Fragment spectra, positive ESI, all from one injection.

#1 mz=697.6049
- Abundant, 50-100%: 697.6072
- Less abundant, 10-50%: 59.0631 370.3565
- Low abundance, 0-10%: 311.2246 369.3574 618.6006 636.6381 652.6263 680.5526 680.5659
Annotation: Likely inorganic or metal-containing ion. This scan alone may not settle the call. Confidence 0.78. tR 8.8 min.

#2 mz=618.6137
- Abundant, 50-100%: 618.6164 [C41H80NO2+ precursor]
- Less abundant, 10-50%: 264.2684 [C18H34N+] 600.6075 [C41H78NO+ (loss of H2O)]
- Low abundance, 0-10%: 59.0687 236.2398 250.2504 252.2653 282.2755 370.3464 588.5901
Annotation: Composition C41H80NO2+; not identified further. Class: Sphingolipids. This scan alone may not settle the call. Confidence 0.96. tR 8.8 min.

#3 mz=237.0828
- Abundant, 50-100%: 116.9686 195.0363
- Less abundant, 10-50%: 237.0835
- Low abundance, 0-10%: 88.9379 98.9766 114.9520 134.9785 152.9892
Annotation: Reads as calcium adduct ion (CaC8H21O3S+). Confidence 0.93. tR 8.9 min.

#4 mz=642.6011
- Abundant, 50-100%: 607.5636 [C39H75O4+ (loss of H2O + NH3)]
- Less abundant, 10-50%: 341.3051 [C21H41O3+] 642.6056 [C39H80NO5+ precursor]
- Low abundance, 0-10%: 625.5774
Annotation: Ion formula probably C39H80NO5+. tR 8.9 min.

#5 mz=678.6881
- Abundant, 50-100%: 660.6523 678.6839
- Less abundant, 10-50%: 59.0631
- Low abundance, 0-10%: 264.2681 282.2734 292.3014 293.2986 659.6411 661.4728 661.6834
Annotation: Likely inorganic or metal-containing ion. This scan alone may not settle the call. Confidence 0.76. tR 8.9 min.

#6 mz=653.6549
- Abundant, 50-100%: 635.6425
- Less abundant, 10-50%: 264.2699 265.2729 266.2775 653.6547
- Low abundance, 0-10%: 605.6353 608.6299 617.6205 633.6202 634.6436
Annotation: Formula candidates: C41H85N2O3+, score 0.88. The first would be C41H84N2O3 as [M+H]+. Assuming C41H85N2O3+: main product ions: 635.6425 C41H83N2O2+, 608.6299 C40H82NO2+, 264.2699 C18H34N+. tR 9.0 min.

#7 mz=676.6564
- Abundant, 50-100%: 658.6463 [C44H84NO2+ (loss of H2O)]
- Less abundant, 10-50%: 264.2679 [C18H34N+] 292.3009 [C20H38N+] 640.6301
- Low abundance, 0-10%: 290.2833 [C20H36N+] 310.3095 [C20H40NO+] 672.6089 672.6400
Annotation: Tentatively the lipid Cer 44:2;O2 (C44H85NO3, [M+H]+). Confidence 0.98. tR 9.0 min.

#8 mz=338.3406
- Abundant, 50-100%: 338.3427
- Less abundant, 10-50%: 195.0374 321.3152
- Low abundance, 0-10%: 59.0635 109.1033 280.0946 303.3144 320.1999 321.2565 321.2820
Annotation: Composition C22H44NO+; not identified further. tR 9.1 min.

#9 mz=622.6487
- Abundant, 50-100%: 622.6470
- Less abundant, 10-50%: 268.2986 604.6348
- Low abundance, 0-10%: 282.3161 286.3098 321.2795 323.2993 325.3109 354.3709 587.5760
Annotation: Likely formula C41H83NO2 ([M+H]+, ion C41H84NO2+). tR 9.2 min.

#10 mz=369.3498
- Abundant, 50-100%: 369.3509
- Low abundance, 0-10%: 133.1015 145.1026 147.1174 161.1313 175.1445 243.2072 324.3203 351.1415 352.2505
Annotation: Composition C27H45+; not identified further. This scan alone may not settle the call. tR 9.2 min.

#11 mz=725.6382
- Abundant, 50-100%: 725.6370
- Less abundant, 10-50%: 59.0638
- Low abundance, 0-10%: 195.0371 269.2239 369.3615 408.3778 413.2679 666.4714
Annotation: Ion formula probably C43H85N2O6+. Another ion of the same compound would help confirm this. tR 9.2 min.

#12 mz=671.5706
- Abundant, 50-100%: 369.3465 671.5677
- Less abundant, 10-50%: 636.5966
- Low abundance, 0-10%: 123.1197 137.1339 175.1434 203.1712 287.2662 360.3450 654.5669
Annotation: Formula candidates: C42H75N2O4+, score 0.11. tR 9.3 min.

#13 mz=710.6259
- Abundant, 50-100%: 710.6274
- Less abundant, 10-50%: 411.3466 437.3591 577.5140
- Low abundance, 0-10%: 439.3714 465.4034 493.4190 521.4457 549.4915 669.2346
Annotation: Composition C43H84NO6+; not identified further. This scan alone may not settle the call. tR 9.3 min.

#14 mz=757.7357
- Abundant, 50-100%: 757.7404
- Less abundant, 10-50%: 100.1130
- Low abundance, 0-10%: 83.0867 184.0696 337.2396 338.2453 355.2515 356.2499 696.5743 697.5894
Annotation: Small ions: 100.1130 C6H14N+, 83.0867 C6H11+. tR 9.3 min.

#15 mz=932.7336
- Abundant, 50-100%: 932.7334 [C59H98NO7+ precursor]
- Less abundant, 10-50%: 621.4861 [C41H65O4+] 623.5027 [C41H67O4+] 915.7025 [C59H95O7+ (loss of NH3)]
- Low abundance, 0-10%: 184.0739 337.2729 [C21H37O3+] 611.4631 [C39H63O5+] 613.4761 635.4648 [C41H63O5+] 897.7196
Annotation: Ion formula probably C59H98NO7+. Confidence 0.59. tR 9.4 min.

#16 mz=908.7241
- Abundant, 50-100%: 908.7275 [C57H98NO7+ precursor]
- Less abundant, 10-50%: 597.4874 [C39H65O4+] 599.4984 891.7053 [C57H95O7+ (loss of NH3)]
- Low abundance, 0-10%: 587.4648 [C37H63O5+] 601.5134 613.4831 [C39H65O5+] 621.4753 623.5034 [C41H67O4+] 873.6941 [C57H93O6+ (loss of H2O + NH3)]
Annotation: Likely formula C57H94O7 ([M+NH4]+, ion C57H98NO7+). Class: Glycerolipids. Confidence 0.97. tR 9.5 min.

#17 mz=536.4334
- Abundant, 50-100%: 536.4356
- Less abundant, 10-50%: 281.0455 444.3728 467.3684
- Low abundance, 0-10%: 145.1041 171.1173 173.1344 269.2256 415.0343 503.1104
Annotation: Small ions: 171.1173 C13H15+. tR 9.5 min.

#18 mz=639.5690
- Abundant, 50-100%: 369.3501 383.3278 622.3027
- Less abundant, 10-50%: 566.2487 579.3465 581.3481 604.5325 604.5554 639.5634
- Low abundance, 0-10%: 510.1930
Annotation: Ion formula probably C43H75O3+. Another ion of the same compound would help confirm this. tR 9.5 min.

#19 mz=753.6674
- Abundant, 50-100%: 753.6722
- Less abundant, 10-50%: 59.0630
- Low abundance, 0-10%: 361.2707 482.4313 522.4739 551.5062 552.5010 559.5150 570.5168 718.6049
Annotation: Composition C45H89N2O6+; not identified further. Another ion of the same compound would help confirm this. tR 9.6 min.

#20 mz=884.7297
- Abundant, 50-100%: 575.4982 884.7280 [C55H98NO7+ precursor]
- Less abundant, 10-50%: 573.4840 [C37H65O4+] 867.7049 [C55H95O7+ (loss of NH3)]
- Low abundance, 0-10%: 587.4694 [C37H63O5+] 599.5052 [C39H67O4+] 601.5213 [C39H69O4+] 611.4679 [C39H63O5+] 613.4761 625.5063 [C37H69O7+]
Annotation: Composition C55H98NO7+; not identified further. Class: Glycerolipids. Confidence 0.99. tR 9.6 min.

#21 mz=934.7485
- Abundant, 50-100%: 934.7479 [C59H100NO7+ precursor]
- Less abundant, 10-50%: 623.5015 [C41H67O4+] 625.5181 [C41H69O4+] 917.7162
- Low abundance, 0-10%: 337.2733 339.2896 [C21H39O3+] 589.4868 599.4971 613.4785 [C39H65O5+] 621.4821
Annotation: Likely formula C59H96O7 ([M+NH4]+, ion C59H100NO7+). Class: Glycerolipids. Confidence 0.89. tR 9.6 min.

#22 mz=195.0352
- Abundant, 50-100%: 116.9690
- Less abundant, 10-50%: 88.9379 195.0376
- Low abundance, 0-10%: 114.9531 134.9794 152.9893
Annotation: Likely inorganic or metal-containing ion. Confidence 0.80. tR 9.7 min.

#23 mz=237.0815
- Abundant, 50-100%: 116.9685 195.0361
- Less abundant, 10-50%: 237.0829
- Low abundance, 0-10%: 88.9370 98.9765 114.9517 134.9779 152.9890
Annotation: Reads as calcium adduct ion (CaC8H21O3S+). Confidence 0.93. tR 9.7 min.

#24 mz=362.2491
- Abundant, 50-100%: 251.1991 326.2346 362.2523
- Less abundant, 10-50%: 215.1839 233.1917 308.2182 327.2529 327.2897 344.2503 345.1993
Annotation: Mass differences fit 3 H2O to 308.2182. tR 9.7 min.

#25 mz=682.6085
- Abundant, 50-100%: 369.3495 [C27H45+]
- Less abundant, 10-50%: 297.2405 [C18H33O3+] 665.5811 682.6088 [C45H80NO3+ precursor]
- Low abundance, 0-10%: 279.2398 553.3234 647.6305 665.4388 665.4581 665.6171
Annotation: Ion formula probably C45H80NO3+. Another ion of the same compound would help confirm this. Confidence 0.61. tR 9.7 min.

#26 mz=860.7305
- Abundant, 50-100%: 549.4847 860.7241
- Less abundant, 10-50%: 577.5153 843.6960
- Low abundance, 0-10%: 551.4968 573.4810 575.5009 587.4597 601.5113 603.5331
Annotation: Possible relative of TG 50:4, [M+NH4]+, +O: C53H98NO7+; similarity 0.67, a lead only. tR 9.8 min.

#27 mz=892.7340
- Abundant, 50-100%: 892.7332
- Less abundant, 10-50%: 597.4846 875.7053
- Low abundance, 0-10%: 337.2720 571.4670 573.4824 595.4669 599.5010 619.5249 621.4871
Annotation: Composition C57H98NO6+; not identified further. tR 9.8 min.

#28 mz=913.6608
- Abundant, 50-100%: 602.5209 [C41H71K+•]
- Less abundant, 10-50%: 601.5149 604.5314 [C41H73K+•] 896.7353 913.6571
- Low abundance, 0-10%: 600.5003 603.5288 [C41H72K+] 614.4850 616.4988 626.5197
Annotation: Ion formula probably C57H94KO6+. tR 9.8 min.

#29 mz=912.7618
- Abundant, 50-100%: 601.5165 [C39H69O4+] 912.7589 [C57H102NO7+ precursor]
- Less abundant, 10-50%: 603.5301 895.7283
- Low abundance, 0-10%: 339.2893 577.5195 599.4992 [C39H67O4+] 613.4772 615.4921 625.5164 [C41H69O4+]
Annotation: Ion formula probably C57H102NO7+. tR 9.9 min.

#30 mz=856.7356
- Abundant, 50-100%: 856.7336 [C54H98NO6+ precursor]
- Less abundant, 10-50%: 559.4688 [C36H63O4+] 599.4991
- Low abundance, 0-10%: 535.4730 [C34H63O4+] 547.4688 [C35H63O4+] 561.4865 [C36H65O4+] 597.4822 601.5164 [C39H69O4+] 838.7951 839.7030
Annotation: Composition C54H98NO6+; not identified further. Class: Glycerolipids. Confidence 1.00. tR 10.0 min.

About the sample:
Organism or sample type: Homo sapiens
Material: serum
Treatment: aromatase inhibitor therapy
Method: positive mode
Clinical group: no significant arthralgia, stayed on therapy
Time: 3 months
Title: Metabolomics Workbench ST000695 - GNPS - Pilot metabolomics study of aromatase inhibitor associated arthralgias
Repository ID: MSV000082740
